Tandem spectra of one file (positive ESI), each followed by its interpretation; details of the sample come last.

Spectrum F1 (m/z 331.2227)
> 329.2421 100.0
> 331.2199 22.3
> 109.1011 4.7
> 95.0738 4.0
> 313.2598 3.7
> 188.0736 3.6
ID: Ion formula probably C19H32NaO3+. This ion alone may not settle the call. Much of the strong signal is not assigned to this ion. Retention time: 7.1 min.

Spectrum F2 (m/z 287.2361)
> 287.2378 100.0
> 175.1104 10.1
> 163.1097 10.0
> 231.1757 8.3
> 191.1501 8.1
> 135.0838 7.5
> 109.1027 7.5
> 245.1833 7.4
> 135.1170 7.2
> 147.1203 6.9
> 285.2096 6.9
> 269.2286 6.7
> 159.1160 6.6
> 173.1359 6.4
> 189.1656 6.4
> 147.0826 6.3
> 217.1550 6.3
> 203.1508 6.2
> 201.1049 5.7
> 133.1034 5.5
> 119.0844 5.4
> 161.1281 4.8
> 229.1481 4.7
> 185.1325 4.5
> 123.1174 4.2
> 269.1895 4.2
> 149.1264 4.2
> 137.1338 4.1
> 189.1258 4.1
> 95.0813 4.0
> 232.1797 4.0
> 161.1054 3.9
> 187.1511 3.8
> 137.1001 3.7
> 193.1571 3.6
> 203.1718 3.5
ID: The ion is C20H31O+. Retention time: 7.2 min.

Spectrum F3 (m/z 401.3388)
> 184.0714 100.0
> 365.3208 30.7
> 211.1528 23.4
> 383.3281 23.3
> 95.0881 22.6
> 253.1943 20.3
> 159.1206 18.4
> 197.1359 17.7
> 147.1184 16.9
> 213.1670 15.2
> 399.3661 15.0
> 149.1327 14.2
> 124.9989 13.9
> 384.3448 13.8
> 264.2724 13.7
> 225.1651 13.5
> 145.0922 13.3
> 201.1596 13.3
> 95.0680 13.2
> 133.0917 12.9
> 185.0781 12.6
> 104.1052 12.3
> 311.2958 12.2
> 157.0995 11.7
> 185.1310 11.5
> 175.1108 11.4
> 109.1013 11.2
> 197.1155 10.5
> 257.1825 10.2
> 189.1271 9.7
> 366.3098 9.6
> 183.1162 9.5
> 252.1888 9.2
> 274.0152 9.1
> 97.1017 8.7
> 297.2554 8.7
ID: Losses from the precursor: H2O to 383.3281. Small ions: 149.1327 C11H17+, 109.1013 C8H13+, 104.1052 C5H14NO+, 97.1017 C7H13+. No confident formula. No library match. Retention time: 7.1 min.

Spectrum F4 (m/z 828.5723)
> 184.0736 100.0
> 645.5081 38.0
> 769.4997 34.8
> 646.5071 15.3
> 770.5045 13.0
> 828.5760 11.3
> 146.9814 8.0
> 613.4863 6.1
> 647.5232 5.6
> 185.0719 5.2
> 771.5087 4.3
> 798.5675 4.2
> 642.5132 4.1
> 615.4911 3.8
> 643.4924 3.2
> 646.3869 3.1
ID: Ion formula probably C43H84NNaO10P+. This ion alone may not settle the call. Retention time: 8.3 min.
Fragment ions: 798.5675 = C42H82NNaO9P+ (CH2O lost); 769.4997 = C40H75NaO10P+ (C3H9N lost); 146.9814 = C2H5NaO4P+

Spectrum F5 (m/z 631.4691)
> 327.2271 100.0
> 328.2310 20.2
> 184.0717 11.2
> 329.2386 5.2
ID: Ion formula probably C40H64NaO4+. This scan alone may not settle the call. Retention time: 6.8 min.
Fragment ions: 327.2271 = C20H32NaO2+

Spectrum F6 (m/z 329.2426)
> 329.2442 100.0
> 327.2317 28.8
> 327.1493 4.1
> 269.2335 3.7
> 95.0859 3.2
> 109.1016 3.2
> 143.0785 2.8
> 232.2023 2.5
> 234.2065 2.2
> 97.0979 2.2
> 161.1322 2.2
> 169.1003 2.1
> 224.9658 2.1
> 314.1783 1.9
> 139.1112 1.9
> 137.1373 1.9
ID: Ion formula probably C20H34NaO2+. This ion alone may not settle the call. Retention time: 7.0 min.

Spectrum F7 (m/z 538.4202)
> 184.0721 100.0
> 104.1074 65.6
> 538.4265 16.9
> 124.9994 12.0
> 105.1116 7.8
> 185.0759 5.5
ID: A weak lead: LPC O-20:0, C28H60NO6P, [M+H]+. Retention time: 7.2 min.
Fragment ions: 538.4265 = C28H61NO6P+ precursor; 124.9994 = C2H6O4P+; 104.1074 = C5H14NO+

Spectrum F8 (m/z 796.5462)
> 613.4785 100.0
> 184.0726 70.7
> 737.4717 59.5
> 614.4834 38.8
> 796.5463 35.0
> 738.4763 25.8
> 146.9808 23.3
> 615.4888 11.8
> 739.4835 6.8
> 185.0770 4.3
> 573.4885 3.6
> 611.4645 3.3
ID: A weak lead: PC 34:2;O, C42H80NO9P, [M+Na]+. Retention time: 8.0 min.
Fragment ions: 796.5463 = C42H80NNaO9P+ precursor; 739.4835 = C39H73NaO9P+ (C3H7N lost); 737.4717 = C39H71NaO9P+ (C3H9N lost); 146.9808 = C2H5NaO4P+

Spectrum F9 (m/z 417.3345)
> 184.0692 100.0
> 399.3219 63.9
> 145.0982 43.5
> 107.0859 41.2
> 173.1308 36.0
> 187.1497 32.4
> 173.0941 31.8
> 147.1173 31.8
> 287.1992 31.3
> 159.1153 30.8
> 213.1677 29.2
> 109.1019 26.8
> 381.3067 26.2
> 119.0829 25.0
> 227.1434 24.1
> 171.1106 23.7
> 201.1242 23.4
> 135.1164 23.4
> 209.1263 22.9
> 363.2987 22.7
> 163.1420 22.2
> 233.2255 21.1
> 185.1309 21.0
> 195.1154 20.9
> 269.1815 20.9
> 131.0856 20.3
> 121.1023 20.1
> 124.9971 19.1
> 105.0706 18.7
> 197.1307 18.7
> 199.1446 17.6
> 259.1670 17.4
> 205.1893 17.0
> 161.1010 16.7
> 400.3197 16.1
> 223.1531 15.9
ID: The ion is C27H45O3+. Retention time: 7.4 min.

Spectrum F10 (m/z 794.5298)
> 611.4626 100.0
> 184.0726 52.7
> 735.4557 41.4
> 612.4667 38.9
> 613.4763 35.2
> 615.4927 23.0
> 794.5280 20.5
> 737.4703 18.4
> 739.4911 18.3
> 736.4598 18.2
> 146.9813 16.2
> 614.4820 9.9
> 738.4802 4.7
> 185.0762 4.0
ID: Ion formula probably C42H78NNaO9P+. This ion alone may not settle the call. Retention time: 8.2 min.
Fragment ions: 794.5280 = C42H78NNaO9P+ precursor; 737.4703 = C39H71NaO9P+ (C3H7N lost); 735.4557 = C39H69NaO9P+ (C3H9N lost); 146.9813 = C2H5NaO4P+

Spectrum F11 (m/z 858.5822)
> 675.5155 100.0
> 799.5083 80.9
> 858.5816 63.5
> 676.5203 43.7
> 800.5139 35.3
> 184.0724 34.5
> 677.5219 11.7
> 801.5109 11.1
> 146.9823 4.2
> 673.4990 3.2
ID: Likely formula C46H84NO11P ([M+H]+, ion C46H85NO11P+). This scan alone may not settle the call. Retention time: 7.3 min.
Fragment ions: 858.5816 = C46H85NO11P+ precursor; 799.5083 = C43H76O11P+ (C3H9N lost); 146.9823 = C4H4O4P+

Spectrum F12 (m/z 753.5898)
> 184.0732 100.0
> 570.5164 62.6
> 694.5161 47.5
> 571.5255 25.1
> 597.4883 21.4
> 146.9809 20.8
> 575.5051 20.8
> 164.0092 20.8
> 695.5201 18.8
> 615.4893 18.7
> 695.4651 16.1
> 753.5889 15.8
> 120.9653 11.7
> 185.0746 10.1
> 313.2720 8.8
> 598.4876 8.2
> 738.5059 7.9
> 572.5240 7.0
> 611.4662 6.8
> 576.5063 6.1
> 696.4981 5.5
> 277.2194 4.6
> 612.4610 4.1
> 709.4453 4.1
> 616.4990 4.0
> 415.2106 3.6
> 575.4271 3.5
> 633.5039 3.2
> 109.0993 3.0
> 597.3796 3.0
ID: Ion formula probably C41H83N2NaO6P+. This scan alone may not settle the call. Retention time: 8.2 min.
Fragment ions: 753.5889 = C41H83N2NaO6P+ precursor; 694.5161 = C38H74NNaO6P+ (C3H9N lost)

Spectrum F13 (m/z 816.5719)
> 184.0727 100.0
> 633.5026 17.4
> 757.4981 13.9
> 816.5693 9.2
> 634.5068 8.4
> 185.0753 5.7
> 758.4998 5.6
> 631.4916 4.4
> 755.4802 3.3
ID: Losses from the precursor: C3H9N to 757.4981. No confident formula. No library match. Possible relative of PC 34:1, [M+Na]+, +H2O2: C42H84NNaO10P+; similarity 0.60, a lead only. Retention time: 7.8 min.

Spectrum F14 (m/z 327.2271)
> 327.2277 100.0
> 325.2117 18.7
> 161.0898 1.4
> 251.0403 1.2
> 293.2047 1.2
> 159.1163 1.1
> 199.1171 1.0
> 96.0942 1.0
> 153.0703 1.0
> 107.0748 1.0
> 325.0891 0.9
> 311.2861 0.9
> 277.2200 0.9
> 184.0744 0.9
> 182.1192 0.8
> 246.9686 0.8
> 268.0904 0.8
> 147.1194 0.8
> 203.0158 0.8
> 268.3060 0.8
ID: The ion is C20H32NaO2+. This ion alone may not settle the call. Retention time: 6.6 min.

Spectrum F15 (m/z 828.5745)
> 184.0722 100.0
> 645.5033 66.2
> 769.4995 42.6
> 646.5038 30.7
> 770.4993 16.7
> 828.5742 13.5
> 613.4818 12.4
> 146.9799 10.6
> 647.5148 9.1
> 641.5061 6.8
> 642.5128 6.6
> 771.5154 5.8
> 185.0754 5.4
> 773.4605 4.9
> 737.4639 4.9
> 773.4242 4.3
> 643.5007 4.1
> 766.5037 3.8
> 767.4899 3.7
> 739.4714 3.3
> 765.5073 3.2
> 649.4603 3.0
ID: Losses from the precursor: C3H9N to 769.4995. No confident formula. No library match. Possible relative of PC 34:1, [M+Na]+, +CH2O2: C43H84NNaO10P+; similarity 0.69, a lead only. Retention time: 8.3 min.

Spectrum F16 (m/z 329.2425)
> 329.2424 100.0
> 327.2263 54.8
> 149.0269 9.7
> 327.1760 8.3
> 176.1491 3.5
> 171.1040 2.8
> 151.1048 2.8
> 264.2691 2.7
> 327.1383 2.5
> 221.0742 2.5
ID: Ion formula probably C20H34NaO2+. This ion alone may not settle the call. Retention time: 7.0 min.

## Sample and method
Source given for the study: animalia
Mass spectrometer: maXis
Preparation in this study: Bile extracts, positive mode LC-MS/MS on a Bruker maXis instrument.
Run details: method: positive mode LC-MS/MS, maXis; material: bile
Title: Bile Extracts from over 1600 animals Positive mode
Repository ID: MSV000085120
